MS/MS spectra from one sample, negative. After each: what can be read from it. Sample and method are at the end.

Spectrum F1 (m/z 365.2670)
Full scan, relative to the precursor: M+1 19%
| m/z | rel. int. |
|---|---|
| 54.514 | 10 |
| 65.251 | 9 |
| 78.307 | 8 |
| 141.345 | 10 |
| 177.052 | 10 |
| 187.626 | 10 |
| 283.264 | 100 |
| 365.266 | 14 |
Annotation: Best ion formula, uncertain: C20H38NaO4-. This ion alone may not settle the call. RT 18.3 min. Energy setting: 30.

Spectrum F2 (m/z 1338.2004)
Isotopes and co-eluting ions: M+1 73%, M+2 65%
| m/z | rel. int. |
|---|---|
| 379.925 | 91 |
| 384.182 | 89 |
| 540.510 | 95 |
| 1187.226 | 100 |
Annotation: Best ion formula, uncertain: C82H162ClN2O8-. This ion alone may not settle the call. RT 18.3 min. Energy setting: 30.

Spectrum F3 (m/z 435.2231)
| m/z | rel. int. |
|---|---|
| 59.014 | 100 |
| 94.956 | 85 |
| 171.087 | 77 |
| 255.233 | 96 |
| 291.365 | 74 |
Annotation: Best ion formula, uncertain: C20H35O10-. This scan alone may not settle the call. Much of the strong signal is not assigned to this ion. The spectrum may be mixed. RT 18.3 min. Energy setting: 30.

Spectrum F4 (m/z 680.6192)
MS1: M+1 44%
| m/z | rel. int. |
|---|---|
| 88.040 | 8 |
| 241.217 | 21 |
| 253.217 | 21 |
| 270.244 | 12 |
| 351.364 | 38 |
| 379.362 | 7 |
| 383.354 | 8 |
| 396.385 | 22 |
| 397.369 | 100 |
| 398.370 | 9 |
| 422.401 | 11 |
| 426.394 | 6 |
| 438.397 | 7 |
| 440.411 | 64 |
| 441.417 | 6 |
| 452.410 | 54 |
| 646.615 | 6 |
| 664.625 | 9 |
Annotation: Likely formula C42H83NO5 ([M-H]-, ion C42H82NO5-). RT 18.4 min. Energy setting: 30.

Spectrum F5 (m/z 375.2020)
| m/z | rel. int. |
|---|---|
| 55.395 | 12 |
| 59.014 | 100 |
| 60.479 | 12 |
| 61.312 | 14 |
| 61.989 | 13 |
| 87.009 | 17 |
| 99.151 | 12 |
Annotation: Best ion formula, uncertain: C18H31O8-. The spectrum may be mixed. RT 18.4 min. Energy setting: 30.

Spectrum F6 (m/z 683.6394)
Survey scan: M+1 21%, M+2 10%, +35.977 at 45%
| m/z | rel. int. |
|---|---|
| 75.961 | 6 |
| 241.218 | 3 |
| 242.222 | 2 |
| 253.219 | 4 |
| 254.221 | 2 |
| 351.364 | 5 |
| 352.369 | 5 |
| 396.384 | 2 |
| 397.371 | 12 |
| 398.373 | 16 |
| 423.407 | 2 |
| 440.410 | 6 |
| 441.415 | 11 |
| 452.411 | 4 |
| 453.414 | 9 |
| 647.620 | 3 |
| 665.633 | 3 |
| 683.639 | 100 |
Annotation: Neutral losses: 2 H2O to 647.620. Best ion formula, uncertain: C42H84NO5-. What was isolated is the M+1 isotope of that ion. RT 18.4 min. Energy setting: 30.

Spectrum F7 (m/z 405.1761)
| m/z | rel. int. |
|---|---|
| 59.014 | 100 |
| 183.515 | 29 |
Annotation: Best ion formula, uncertain: C18H29O10-. This scan alone may not settle the call. The spectrum may be mixed. RT 18.4 min. Energy setting: 30.

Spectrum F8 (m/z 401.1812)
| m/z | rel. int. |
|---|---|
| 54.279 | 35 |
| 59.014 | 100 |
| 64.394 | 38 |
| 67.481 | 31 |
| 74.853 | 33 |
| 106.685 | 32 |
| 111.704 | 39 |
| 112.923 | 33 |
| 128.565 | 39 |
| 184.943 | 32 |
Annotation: Best ion formula, uncertain: C19H29O9-. Much of the strong signal is not assigned to this ion. The spectrum may be mixed. RT 18.4 min. Energy setting: 30.

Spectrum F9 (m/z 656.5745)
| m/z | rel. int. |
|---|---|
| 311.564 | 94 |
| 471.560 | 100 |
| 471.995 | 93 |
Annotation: Best ion formula, uncertain: C40H79ClNO3-. This ion alone may not settle the call. Much of the strong signal is not assigned to this ion. RT 18.4 min. Energy setting: 30.

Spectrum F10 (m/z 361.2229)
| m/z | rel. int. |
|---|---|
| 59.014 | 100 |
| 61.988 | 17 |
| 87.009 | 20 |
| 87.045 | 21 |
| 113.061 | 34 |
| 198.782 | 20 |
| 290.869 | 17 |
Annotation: Best ion formula, uncertain: C18H33O7-. The spectrum may be mixed. RT 18.4 min. Energy setting: 30.

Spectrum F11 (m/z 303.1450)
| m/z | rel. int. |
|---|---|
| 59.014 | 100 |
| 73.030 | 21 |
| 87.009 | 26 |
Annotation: Best ion formula, uncertain: C14H23O7-. The spectrum may be mixed. RT 18.4 min. Energy setting: 30.

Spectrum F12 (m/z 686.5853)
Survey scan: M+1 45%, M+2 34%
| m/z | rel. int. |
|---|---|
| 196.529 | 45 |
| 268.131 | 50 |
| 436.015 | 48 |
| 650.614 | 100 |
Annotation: The ion is C41H81ClNO4-. This ion alone may not settle the call. RT 18.4 min. Energy setting: 30.

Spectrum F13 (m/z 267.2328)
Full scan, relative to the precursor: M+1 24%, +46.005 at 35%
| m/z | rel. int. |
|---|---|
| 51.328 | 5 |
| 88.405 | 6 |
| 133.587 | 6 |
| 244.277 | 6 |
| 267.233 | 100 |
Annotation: The ion is C17H31O2-. Possibly formed in the source. RT 18.4 min. Energy setting: 30.

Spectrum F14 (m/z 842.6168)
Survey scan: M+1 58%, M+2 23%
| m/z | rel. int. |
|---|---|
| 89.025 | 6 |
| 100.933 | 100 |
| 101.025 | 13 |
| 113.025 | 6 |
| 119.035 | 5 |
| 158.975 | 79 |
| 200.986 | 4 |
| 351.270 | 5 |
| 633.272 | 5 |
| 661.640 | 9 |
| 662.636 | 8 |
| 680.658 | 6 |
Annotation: Formula: undetermined. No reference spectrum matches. RT 18.4 min. Energy setting: 30.

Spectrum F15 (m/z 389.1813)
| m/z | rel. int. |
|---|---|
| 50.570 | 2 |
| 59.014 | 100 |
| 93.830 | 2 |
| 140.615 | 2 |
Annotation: The ion is C18H29O9-. This scan alone may not settle the call. The spectrum may be mixed. RT 18.4 min. Energy setting: 30.

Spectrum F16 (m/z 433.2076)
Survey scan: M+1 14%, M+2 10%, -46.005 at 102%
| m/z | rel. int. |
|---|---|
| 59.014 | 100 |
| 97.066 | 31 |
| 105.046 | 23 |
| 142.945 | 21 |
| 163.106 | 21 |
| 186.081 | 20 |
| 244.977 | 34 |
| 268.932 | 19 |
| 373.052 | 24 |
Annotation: Best ion formula, uncertain: C20H33O10-. This scan alone may not settle the call. Much of the strong signal is not assigned to this ion. RT 18.4 min. Energy setting: 30.

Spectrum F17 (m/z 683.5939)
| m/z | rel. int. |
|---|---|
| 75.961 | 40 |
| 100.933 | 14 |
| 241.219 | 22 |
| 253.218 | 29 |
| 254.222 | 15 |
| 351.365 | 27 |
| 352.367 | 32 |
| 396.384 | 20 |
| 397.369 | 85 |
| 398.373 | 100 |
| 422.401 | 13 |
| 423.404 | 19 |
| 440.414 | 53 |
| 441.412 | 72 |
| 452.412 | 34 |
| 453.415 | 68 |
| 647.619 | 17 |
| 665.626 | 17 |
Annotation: Likely inorganic or metal-containing ion. This scan alone may not settle the call. The spectrum may be mixed. RT 18.4 min. Energy setting: 30.

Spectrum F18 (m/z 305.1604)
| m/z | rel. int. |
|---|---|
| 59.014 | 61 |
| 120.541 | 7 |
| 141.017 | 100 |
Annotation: Best ion formula, uncertain: C14H25O7-. This scan alone may not settle the call. Much of the strong signal is not assigned to this ion. The spectrum may be mixed. RT 18.4 min. Energy setting: 30.

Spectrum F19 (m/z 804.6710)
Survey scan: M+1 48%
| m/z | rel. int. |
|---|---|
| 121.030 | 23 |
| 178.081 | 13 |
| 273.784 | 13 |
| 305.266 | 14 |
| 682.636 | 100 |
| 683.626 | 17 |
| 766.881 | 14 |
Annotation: Best ion formula, uncertain: C49H90NO7-. This scan alone may not settle the call. RT 18.4 min. Energy setting: 30.

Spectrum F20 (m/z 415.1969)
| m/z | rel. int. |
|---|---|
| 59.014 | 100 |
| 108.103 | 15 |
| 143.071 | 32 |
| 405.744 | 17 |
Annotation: Best ion formula, uncertain: C20H31O9-. The spectrum may be mixed. RT 18.4 min. Energy setting: 30.

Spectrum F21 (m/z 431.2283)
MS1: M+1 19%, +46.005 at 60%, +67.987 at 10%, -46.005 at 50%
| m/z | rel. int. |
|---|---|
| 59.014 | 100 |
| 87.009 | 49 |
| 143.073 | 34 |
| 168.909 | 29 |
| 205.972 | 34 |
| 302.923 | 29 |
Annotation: The ion is C21H35O9-. This scan alone may not settle the call. RT 18.4 min. Energy setting: 30.

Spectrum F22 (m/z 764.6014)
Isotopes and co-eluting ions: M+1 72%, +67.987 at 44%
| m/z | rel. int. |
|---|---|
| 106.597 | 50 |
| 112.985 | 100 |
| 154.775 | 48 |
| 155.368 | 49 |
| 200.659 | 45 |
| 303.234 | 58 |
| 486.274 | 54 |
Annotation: The ion is C43H81F3NO6-. This ion alone may not settle the call. Much of the strong signal is not assigned to this ion. RT 18.4 min. Energy setting: 30.

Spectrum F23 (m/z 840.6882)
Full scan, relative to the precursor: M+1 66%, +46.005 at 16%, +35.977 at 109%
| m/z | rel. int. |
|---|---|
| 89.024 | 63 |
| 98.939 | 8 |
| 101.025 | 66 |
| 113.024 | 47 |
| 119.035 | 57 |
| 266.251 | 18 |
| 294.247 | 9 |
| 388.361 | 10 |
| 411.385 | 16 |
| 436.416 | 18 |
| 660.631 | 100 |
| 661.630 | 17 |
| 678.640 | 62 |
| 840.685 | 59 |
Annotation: Formula: undetermined. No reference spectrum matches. RT 18.4 min. Energy setting: 30.

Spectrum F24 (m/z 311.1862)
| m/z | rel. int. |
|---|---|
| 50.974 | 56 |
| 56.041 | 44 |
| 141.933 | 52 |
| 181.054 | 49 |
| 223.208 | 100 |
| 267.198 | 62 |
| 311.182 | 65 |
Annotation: [M-H]- of C17H28O5; best candidate, uncertain: COC(C)(C)CCCC(C)CC=C(C(=O)O)C(C)=CC(=O)O. The spectrum may be mixed. RT 18.4 min. Energy setting: 30.

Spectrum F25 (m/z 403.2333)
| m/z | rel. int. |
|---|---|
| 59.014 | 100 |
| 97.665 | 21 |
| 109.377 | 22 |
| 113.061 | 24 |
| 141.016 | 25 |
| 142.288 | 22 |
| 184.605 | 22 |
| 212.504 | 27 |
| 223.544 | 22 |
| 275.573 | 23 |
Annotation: The ion is C20H35O8-. Much of the strong signal is not assigned to this ion. The spectrum may be mixed. RT 18.4 min. Energy setting: 30.

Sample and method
Source: Caenorhabditis elegans
Mass spectrometer: Thermo Orbitrap ID-X Tribrid
Study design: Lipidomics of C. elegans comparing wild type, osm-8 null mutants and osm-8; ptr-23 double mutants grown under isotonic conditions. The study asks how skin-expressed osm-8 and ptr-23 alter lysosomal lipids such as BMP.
Genotype: osm-8(dr170) mutant
Time: day 1 adult
Method: negative mode lipidomics, C18
Medium: NGM plates with OP50, 51 mM NaCl
Material: whole worms (day 1 adults)
Data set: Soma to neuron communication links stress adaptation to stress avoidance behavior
